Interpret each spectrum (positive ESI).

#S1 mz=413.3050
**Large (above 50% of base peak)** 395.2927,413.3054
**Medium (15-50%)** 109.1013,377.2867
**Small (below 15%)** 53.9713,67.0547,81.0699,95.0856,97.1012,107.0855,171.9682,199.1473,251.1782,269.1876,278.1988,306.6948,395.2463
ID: The ion is C27H41O3+. RT = 204 s

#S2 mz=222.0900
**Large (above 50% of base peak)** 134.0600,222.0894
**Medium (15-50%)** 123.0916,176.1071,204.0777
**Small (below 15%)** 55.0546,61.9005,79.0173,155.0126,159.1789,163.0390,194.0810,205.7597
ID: Low-mass fragments fit 55.0546 C4H7+. RT = 41 s

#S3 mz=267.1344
**Large (above 50% of base peak)** 178.1227 [C11H16NO+],222.1130 [C12H16NO3+]
**Medium (15-50%)** 166.0498 [C8H8NO3+],207.1008 [C12H15O3+],224.1279 [C12H18NO3+],249.1237 [C13H17N2O3+],249.1464,250.1087
**Small (below 15%)** 71.0123 [C3H3O2+],147.0546 [C8H7N2O+]
ID: Ion formula probably C13H19N2O4+. RT = 172 s

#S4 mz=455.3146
**Large (above 50% of base peak)** 177.0546 [C10H9O3+]
**Medium (15-50%)** 145.0280 [C9H5O2+],279.1708
**Small (below 15%)** 105.0702 [C8H9+],119.0853 [C9H11+],121.1017 [C9H13+],145.1012 [C11H13+],159.1172 [C12H15+],190.1441,236.2037,252.2071,455.3159 [C29H43O4+ (precursor)]
ID: Ion formula probably C29H43O4+. RT = 236 s

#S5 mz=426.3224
**Large (above 50% of base peak)** 355.2636 [C24H35O2+],373.2733 [C24H37O3+]
**Medium (15-50%)** 81.0699 [C6H9+],84.0807,107.0855 [C8H11+],109.1012 [C8H13+],111.0803 [C7H11O+],133.1010 [C10H13+],145.1008 [C11H13+],147.1169 [C11H15+],159.1171 [C12H15+],161.1325 [C12H17+],173.1326 [C13H17+],187.1483 [C14H19+],189.1634 [C14H21+]
**Small (below 15%)** 105.0698 [C8H9+],163.1488 [C12H19+],185.1323 [C14H17+]
ID: Ion formula probably C24H44NO5+. Class: Steroids and steroid derivatives. RT = 260 s

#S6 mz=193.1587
**Large (above 50% of base peak)** 135.0440,193.1586 [C13H21O+ (precursor)]
**Medium (15-50%)** 58.0655,109.1011 [C8H13+],119.0856 [C9H11+],133.1011 [C10H13+],135.1168 [C10H15+],175.1481 [C13H19+]
**Small (below 15%)** 81.0702 [C6H9+],95.0855 [C7H11+],105.0699 [C8H9+],107.0491 [C7H7O+],107.0852 [C8H11+],111.9685,121.1012 [C9H13+],133.0644,137.0962 [C9H13O+],147.1174 [C11H15+]
ID: Likely formula C13H20O ([M+H]+, ion C13H21O+). RT = 200 s

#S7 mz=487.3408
**Large (above 50% of base peak)** 447.2431,465.2501
**Medium (15-50%)** 81.0703 [C6H9+],93.0697 [C7H9+],105.0701 [C8H9+],107.0854 [C8H11+],119.0854 [C9H11+],121.1011 [C9H13+],147.1171 [C11H15+],149.0964 [C10H13O+],159.1164 [C12H15+],161.1324 [C12H17+],171.1174 [C13H15+],175.1484 [C13H19+],187.1492,199.1474 [C15H19+],429.2332,470.2836
ID: Ion formula probably C30H47O5+. RT = 269 s

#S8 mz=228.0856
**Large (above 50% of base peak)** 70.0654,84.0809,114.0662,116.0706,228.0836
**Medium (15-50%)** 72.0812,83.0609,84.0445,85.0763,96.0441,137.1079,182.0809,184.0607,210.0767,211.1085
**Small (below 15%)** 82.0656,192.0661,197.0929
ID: Mass differences fit CH2O2 to 182.0809, C5H8O4 to 96.0441. Low-mass fragments fit 116.0706 C5H10NO2+, 96.0441 C5H6NO+, 85.0763 C4H9N2+, 84.0809 C5H10N+, 84.0445 C4H6NO+, 83.0609 C4H7N2+, 82.0656 C5H8N+, 72.0812 C4H10N+, 70.0654 C4H8N+. RT = 20 s

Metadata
Species: Rattus
Instrument: Q Exactive
Preparation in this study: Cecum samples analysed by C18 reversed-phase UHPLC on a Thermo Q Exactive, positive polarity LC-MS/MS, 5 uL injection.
Material: cecum
Method: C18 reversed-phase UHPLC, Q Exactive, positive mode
Dataset: SEED - Rat Cecum
Repository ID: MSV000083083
